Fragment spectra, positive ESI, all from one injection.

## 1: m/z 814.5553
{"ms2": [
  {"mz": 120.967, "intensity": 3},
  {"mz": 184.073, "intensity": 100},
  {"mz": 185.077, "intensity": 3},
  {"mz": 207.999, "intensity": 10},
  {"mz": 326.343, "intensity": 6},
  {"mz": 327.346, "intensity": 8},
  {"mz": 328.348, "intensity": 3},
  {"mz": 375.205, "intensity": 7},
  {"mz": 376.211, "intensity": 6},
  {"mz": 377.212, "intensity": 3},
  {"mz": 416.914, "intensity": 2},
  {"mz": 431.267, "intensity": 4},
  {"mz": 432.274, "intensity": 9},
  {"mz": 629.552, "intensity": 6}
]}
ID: Ion formula probably C44H81NO10P+. Likely class: Glycerophospholipids. Confidence 0.66. Observed at 2435 s.
Peak formulas, by exact mass: 184.073 = C5H15NO4P+ | 432.274 = C25H38NO5+ | 629.552 = C41H73O4+ loss of C3H8NO6P

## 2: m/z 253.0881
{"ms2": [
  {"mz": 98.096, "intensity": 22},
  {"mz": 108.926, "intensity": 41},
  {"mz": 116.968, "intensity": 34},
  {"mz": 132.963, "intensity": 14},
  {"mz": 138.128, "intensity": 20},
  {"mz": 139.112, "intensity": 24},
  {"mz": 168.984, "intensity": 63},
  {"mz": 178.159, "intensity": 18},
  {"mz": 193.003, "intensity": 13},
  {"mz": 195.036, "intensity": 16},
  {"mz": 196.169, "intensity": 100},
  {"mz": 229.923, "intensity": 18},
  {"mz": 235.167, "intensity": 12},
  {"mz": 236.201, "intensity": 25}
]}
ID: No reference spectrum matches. No confident formula. Low-mass fragments fit 139.112 C9H15O+. Observed at 2436 s.

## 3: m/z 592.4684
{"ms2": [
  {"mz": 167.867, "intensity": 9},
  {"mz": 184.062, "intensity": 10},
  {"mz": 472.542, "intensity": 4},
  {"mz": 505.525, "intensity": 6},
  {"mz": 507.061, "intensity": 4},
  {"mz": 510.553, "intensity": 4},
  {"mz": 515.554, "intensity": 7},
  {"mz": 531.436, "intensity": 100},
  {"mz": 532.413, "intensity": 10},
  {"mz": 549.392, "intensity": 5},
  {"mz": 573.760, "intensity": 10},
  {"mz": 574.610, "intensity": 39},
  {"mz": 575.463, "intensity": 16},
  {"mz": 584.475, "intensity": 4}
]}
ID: Composition C32H67NO6P+; not identified further. A better scan would help confirm this. Observed at 2448 s.

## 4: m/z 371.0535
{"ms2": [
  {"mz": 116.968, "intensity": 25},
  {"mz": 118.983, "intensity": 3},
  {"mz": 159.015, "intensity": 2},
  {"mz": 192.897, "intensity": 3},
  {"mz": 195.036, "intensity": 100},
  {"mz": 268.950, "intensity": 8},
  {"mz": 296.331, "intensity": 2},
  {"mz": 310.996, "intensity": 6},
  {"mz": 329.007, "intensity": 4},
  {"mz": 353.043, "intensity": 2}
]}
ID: Reads as metal adduct ion. Confidence 0.78. Observed at 2457 s.

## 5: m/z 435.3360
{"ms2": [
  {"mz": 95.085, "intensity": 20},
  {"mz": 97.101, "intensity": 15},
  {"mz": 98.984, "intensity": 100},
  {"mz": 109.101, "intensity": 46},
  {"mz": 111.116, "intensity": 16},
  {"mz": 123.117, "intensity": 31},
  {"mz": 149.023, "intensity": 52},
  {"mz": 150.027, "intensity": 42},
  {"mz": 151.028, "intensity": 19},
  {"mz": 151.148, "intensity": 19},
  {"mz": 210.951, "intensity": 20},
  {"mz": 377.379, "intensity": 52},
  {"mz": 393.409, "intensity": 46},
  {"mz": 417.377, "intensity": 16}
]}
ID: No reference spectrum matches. No confident formula. Low-mass fragments fit 151.148 C11H19+, 123.117 C9H15+, 111.116 C8H15+, 109.101 C8H13+, 97.101 C7H13+, 95.085 C7H11+. Observed at 2476 s.

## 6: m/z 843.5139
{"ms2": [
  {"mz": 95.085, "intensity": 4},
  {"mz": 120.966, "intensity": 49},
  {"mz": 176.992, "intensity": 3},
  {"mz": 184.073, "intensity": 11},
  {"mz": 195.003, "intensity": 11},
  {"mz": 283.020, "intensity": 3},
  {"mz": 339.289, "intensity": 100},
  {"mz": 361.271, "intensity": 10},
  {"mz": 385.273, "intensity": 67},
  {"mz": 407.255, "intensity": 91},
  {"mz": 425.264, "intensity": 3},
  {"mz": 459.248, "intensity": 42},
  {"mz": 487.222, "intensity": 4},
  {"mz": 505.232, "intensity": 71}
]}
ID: Ion formula probably C46H77NaO10P+. Observed at 2489 s.
Peak formulas, by exact mass: 184.073 = C9H12O4+• | 195.003 = C3H9NaO6P+ | 339.289 = C21H39O3+ | 361.271 = C21H38NaO3+ | 385.273 = C25H37O3+ | 459.248 = C21H41NaO7P+ | 505.232 = C25H39NaO7P+

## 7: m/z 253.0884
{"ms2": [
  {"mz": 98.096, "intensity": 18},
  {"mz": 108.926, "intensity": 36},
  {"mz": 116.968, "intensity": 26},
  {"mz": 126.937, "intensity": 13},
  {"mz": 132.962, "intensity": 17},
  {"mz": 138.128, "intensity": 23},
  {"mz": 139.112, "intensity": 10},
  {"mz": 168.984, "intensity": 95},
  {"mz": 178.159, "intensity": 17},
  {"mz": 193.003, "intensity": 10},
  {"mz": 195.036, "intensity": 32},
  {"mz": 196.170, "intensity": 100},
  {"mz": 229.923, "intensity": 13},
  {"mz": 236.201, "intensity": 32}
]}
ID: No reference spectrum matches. No confident formula. Low-mass fragments fit 139.112 C9H15O+. Observed at 2498 s.

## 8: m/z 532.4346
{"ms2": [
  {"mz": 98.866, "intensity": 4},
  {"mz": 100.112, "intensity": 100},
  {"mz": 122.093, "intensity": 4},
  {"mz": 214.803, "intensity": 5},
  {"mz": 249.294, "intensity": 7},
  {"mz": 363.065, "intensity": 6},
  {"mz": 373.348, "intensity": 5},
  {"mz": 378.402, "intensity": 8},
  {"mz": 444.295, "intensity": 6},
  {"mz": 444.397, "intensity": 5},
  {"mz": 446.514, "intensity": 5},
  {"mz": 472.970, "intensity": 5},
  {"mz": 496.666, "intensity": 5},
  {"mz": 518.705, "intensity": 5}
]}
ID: Ion formula probably C33H58NO4+. Confidence 0.65. Observed at 2502 s.
Peak formulas, by exact mass: 100.112 = C6H14N+ | 373.348 = C26H45O+ loss of C7H13NO3

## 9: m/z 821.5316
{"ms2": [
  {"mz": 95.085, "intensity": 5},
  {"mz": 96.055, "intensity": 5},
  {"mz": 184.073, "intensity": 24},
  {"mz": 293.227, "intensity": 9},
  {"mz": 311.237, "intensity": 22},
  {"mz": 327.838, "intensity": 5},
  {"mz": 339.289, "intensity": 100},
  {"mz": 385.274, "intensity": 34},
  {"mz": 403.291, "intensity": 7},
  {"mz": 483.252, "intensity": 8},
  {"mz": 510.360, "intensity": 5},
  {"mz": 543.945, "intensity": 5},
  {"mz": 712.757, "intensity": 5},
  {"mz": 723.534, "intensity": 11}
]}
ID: Ion C46H78O10P+, likely [M+H]+ of C46H77O10P; structure open. Likely class: Glycerophospholipids. Confidence 0.77. Observed at 2508 s.
Peak formulas, by exact mass: 95.085 = C7H11+ | 184.073 = C9H12O4+• | 293.227 = C22H29+ | 311.237 = C22H31O+ | 339.289 = C21H39O3+ | 385.274 = C25H37O3+ | 483.252 = C25H40O7P+ | 723.534 = C42H76O7P+ loss of C4H2O3

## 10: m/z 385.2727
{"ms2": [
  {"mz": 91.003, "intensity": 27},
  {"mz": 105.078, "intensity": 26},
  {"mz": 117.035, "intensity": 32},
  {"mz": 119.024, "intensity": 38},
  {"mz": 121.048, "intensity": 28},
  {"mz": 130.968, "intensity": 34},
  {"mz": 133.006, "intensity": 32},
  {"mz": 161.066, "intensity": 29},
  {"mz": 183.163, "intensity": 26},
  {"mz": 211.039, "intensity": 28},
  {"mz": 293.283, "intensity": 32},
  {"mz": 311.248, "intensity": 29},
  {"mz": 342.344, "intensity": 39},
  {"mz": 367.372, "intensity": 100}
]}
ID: Composition C25H37O3+; not identified further. A better scan would help confirm this. Much of the strong signal is not assigned to this ion. Observed at 2516 s.

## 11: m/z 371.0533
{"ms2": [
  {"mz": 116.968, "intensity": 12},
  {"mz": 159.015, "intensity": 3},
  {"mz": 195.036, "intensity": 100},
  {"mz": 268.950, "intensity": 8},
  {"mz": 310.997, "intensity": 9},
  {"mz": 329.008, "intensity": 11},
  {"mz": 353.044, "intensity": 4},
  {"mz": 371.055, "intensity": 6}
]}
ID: Reads as metal adduct ion. Confidence 0.78. Observed at 2516 s.

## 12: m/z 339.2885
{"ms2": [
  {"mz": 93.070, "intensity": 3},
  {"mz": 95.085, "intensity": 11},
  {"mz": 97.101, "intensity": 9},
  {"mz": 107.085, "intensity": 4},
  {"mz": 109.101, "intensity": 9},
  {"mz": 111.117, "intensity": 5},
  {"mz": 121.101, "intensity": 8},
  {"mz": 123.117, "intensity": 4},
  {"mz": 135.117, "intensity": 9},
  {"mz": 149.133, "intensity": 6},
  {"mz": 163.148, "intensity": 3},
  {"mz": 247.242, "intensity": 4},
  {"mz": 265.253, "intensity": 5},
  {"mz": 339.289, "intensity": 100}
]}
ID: Ion C21H39O3+, likely [M+H-H2O]+ of C21H40O4; structure open. Confidence 0.84. Observed at 2531 s.
Peak formulas, by exact mass: 93.070 = C7H9+ | 95.085 = C7H11+ | 97.101 = C7H13+ | 107.085 = C8H11+ | 109.101 = C8H13+ | 111.117 = C8H15+ | 121.101 = C9H13+ | 123.117 = C9H15+ | 135.117 = C10H15+ | 149.133 = C11H17+ loss of C10H22O3 | 163.148 = C12H19+ loss of C9H20O3 | 247.242 = C18H31+ loss of C3H8O3 | 265.253 = C18H33O+ loss of C3H6O2 | 339.289 = C21H39O3+ (precursor)

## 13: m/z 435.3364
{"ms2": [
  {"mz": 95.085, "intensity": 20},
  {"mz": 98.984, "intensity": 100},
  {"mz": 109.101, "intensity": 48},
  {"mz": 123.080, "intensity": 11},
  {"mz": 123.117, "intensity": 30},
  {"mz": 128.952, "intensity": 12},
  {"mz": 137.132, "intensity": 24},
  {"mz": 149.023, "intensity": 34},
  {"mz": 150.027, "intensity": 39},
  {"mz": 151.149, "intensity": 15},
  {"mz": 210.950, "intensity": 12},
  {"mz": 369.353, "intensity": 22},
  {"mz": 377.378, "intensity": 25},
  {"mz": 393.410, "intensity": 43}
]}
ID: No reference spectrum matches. No confident formula. Low-mass fragments fit 137.132 C10H17+, 123.117 C9H15+, 109.101 C8H13+, 95.085 C7H11+. Observed at 2535 s.

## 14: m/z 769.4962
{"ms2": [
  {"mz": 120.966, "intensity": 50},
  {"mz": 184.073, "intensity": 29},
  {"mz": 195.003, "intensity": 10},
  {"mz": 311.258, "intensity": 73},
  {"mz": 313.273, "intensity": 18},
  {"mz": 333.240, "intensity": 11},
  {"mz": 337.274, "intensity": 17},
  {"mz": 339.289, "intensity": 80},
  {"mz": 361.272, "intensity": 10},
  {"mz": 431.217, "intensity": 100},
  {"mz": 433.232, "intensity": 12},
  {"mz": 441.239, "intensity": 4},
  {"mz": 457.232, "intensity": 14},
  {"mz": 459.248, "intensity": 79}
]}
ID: Ion formula probably C40H75NaO10P+. Likely class: Glycerophospholipids. Confidence 0.69. Observed at 2545 s.
Peak formulas, by exact mass: 184.073 = C9H12O4+• | 195.003 = C3H9NaO6P+ | 311.258 = C19H35O3+ | 313.273 = C19H37O3+ | 333.240 = C19H34NaO3+ | 337.274 = C21H37O3+ | 339.289 = C21H39O3+ | 431.217 = C19H37NaO7P+ | 433.232 = C19H39NaO7P+ | 457.232 = C21H39NaO7P+ | 459.248 = C21H41NaO7P+

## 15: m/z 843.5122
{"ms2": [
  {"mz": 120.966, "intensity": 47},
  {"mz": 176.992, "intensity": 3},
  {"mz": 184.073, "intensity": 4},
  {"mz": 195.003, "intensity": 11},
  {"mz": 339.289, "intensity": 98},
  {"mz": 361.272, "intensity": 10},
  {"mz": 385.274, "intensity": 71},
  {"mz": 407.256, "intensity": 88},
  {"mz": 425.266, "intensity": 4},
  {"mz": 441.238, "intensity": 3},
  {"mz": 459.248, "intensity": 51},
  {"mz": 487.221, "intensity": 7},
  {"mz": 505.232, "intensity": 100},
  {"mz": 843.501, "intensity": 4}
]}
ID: Ion formula probably C46H77NaO10P+. Observed at 2548 s.
Peak formulas, by exact mass: 195.003 = C3H9NaO6P+ | 339.289 = C21H39O3+ | 361.272 = C21H38NaO3+ | 385.274 = C25H37O3+ | 459.248 = C21H41NaO7P+ | 487.221 = C25H37NaO6P+

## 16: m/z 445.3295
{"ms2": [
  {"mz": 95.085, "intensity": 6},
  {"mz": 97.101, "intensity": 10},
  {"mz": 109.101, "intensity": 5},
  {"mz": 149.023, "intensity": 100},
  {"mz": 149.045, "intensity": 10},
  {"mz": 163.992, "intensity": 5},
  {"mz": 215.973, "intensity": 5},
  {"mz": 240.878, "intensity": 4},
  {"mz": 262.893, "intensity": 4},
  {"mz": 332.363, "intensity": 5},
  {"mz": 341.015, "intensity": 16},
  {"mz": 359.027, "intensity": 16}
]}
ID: Ion C28H45O4+, likely [M+H]+ of C28H44O4; structure open. Confidence 0.81. Observed at 2561 s.
Possible structures for C28H44O4 [M+H]+ (probability): CCCCCCC=CCCOC(=O)c1ccccc1C(=O)OCCCCCCCCCC (in silico), p=0.11 | none of these, p=0.89
Peak formulas, by exact mass: 95.085 = C7H11+ | 97.101 = C7H13+ | 109.101 = C8H13+ | 149.023 = C8H5O3+

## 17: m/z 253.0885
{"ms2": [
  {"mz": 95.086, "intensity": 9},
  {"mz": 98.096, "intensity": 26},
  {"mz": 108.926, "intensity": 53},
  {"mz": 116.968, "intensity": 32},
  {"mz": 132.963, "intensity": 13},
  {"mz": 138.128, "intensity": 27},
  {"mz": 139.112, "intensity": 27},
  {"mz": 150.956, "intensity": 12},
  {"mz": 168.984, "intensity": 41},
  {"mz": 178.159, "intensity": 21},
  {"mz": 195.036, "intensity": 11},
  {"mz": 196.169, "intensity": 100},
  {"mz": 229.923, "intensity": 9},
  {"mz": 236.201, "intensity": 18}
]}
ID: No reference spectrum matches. No confident formula. Low-mass fragments fit 139.112 C9H15O+, 95.086 C7H11+. Observed at 2570 s.

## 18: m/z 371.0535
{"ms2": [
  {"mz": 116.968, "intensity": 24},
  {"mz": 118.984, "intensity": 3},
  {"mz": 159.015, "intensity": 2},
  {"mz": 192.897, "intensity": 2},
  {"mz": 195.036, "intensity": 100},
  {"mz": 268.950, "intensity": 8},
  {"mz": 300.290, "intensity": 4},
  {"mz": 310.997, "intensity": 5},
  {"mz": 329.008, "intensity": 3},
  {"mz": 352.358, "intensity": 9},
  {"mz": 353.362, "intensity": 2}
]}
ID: Reads as metal adduct ion. Confidence 0.78. Observed at 2579 s.

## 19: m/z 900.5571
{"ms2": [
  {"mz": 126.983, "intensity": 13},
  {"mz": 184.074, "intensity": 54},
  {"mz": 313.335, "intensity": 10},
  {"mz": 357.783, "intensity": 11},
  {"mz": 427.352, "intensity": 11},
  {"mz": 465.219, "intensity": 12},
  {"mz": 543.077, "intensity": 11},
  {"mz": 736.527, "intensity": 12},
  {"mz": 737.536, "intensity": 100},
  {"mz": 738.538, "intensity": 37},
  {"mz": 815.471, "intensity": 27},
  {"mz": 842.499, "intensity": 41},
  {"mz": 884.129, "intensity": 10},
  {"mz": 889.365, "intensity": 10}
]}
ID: Ion formula probably C47H83NO13P+. This ion alone may not settle the call. Confidence 0.89. Observed at 2584 s.
Peak formulas, by exact mass: 184.074 = C5H15NO4P+ | 736.527 = C42H75NO7P+ loss of C5H8O6 | 815.471 = C42H72O13P+ loss of C5H11N

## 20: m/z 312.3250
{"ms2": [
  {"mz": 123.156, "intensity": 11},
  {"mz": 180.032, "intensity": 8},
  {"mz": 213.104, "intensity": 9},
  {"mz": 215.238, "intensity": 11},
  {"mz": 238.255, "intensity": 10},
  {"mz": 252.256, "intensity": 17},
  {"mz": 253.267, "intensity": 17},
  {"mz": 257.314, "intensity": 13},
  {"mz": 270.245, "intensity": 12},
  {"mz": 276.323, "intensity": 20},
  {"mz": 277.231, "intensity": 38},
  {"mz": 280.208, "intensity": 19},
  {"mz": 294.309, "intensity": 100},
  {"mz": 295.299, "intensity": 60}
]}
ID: Ion formula probably C20H42NO+. Much of the strong signal is not assigned to this ion. Observed at 2598 s.

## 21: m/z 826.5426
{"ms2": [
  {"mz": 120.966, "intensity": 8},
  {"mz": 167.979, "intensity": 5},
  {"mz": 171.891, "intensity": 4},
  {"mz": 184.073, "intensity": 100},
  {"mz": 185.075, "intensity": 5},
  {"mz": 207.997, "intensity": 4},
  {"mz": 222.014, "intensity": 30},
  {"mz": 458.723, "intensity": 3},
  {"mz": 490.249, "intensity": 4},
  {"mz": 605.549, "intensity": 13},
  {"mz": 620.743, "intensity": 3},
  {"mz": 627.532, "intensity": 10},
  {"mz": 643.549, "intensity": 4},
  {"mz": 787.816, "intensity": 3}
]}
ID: Ion formula probably C41H81NO13P+. This ion alone may not settle the call. Confidence 0.78. Observed at 2600 s.
Peak formulas, by exact mass: 184.073 = C5H15NO4P+ | 605.549 = C39H73O4+ | 643.549 = C38H75O7+ loss of C3H6NO6P

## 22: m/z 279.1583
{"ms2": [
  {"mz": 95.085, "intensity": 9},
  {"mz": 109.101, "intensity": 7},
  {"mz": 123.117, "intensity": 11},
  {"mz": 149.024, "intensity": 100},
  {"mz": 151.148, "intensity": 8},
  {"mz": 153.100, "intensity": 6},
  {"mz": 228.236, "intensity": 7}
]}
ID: Ion C16H23O4+, likely [M+H]+ of C16H22O4; structure open. Likely class: Benzene and substituted derivatives. Confidence 0.98. Observed at 2612 s.
Possible structures for C16H22O4 [M+H]+ (probability): Dibutyl phthalate, CCCCOC(=O)c1ccccc1C(=O)OCCCC, p=0.30 | Diisobutyl phthalate, CC(C)COC(=O)c1ccccc1C(=O)OCC(C)C, p=0.07 | MEHP, CCCCC(CC)COC(=O)c1ccccc1C(=O)O, p=0.05 | none of these, p=0.58
Peak formulas, by exact mass: 95.085 = C7H11+ loss of C9H12O4 | 109.101 = C8H13+ loss of C8H10O4 | 123.117 = C9H15+ loss of C7H8O4 | 149.024 = C8H5O3+ loss of C8H18O | 151.148 = C11H19+ loss of C5H4O4

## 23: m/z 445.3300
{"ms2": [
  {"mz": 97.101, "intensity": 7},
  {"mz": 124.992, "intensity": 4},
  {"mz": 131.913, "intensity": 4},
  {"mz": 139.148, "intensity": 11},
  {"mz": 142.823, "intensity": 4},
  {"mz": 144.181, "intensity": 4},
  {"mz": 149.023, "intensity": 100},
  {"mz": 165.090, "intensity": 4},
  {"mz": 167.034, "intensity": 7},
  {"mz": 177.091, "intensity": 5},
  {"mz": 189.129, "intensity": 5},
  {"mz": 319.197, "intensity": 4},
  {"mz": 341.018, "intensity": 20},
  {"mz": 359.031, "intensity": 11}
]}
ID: Ion C28H45O4+, likely [M+H]+ of C28H44O4; structure open. Confidence 0.81. Observed at 2618 s.
Possible structures for C28H44O4 [M+H]+ (probability): CCCCCCC=CCCOC(=O)c1ccccc1C(=O)OCCCCCCCCCC (in silico), p=0.11 | none of these, p=0.89
Peak formulas, by exact mass: 97.101 = C7H13+ | 139.148 = C10H19+ | 149.023 = C8H5O3+ | 167.034 = C8H7O4+ | 177.091 = C11H13O2+

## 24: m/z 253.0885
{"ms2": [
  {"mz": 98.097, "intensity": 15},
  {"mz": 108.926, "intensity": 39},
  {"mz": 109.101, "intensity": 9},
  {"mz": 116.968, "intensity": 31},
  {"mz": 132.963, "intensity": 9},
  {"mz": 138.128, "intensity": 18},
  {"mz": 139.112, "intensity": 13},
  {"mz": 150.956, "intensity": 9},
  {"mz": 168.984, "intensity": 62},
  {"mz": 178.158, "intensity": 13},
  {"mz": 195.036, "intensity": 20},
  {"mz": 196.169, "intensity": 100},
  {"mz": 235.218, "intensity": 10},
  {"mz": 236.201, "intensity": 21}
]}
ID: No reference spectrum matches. No confident formula. Low-mass fragments fit 139.112 C9H15O+, 109.101 C8H13+. Observed at 2629 s.

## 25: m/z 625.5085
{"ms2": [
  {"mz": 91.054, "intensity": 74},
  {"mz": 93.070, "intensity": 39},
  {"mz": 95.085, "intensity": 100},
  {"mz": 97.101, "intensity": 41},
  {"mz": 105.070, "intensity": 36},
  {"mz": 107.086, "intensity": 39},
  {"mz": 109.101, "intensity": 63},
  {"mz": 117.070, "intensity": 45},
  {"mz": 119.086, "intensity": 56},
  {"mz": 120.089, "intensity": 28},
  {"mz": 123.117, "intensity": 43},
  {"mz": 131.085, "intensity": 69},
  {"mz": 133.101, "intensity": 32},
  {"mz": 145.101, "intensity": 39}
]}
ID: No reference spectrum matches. No confident formula. Low-mass fragments fit 145.101 C11H13+, 133.101 C10H13+, 131.085 C10H11+, 123.117 C9H15+, 119.086 C9H11+, 117.070 C9H9+, 109.101 C8H13+, 107.086 C8H11+, 105.070 C8H9+, 97.101 C7H13+, 95.085 C7H11+, 93.070 C7H9+, 91.054 C7H7+. Observed at 2632 s.

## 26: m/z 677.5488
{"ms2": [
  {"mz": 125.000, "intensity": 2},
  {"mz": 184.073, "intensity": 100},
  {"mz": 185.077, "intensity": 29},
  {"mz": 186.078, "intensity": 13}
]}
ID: Reads as inorganic or metal-containing ion. A better scan would help confirm this. Confidence 0.78. Observed at 2638 s.

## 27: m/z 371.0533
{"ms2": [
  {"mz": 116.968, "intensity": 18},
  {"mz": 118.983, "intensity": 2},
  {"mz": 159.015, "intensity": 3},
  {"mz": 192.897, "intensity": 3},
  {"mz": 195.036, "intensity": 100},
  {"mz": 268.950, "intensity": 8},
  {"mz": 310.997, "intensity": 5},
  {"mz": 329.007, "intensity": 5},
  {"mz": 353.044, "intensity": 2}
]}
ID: Reads as metal adduct ion. Confidence 0.78. Observed at 2641 s.

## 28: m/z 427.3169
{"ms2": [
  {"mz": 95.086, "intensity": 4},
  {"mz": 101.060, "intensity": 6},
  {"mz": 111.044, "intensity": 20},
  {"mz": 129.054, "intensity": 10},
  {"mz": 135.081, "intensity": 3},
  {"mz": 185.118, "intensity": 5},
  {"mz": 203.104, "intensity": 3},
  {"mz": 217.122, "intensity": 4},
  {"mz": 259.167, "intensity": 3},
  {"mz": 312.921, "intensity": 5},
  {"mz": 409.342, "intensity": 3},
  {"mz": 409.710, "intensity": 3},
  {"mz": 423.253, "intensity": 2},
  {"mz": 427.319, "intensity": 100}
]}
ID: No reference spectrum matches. Formula candidates: C26H44NaO3+, score 0.24. Low-mass fragments fit 135.081 C9H11O+, 111.044 C6H7O2+, 101.060 C5H9O2+, 95.086 C7H11+. Observed at 2644 s.

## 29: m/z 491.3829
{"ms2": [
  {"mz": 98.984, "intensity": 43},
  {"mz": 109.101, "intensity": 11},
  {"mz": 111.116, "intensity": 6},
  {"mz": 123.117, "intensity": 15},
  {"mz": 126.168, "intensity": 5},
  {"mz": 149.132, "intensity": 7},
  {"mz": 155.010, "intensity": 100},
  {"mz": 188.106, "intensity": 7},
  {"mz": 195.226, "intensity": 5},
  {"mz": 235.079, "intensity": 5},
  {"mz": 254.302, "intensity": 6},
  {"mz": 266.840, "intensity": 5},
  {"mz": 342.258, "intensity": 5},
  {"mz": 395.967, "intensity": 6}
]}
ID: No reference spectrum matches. No confident formula. Low-mass fragments fit 149.132 C11H17+, 123.117 C9H15+, 109.101 C8H13+. Observed at 2654 s.

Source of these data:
Organism or sample type: Homo sapiens
MS platform: LTQ Orbitrap Velos
Study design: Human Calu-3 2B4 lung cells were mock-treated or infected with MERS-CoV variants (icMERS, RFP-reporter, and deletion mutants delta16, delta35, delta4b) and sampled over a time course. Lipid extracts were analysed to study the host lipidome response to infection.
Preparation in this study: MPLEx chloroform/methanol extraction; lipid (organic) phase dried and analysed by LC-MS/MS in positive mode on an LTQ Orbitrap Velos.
Time: 0 hours
Material: Calu-3 2B4 cells
Treatment: MERS-CoV delta4b mutant infection
Method: lipidomics, positive mode
Study: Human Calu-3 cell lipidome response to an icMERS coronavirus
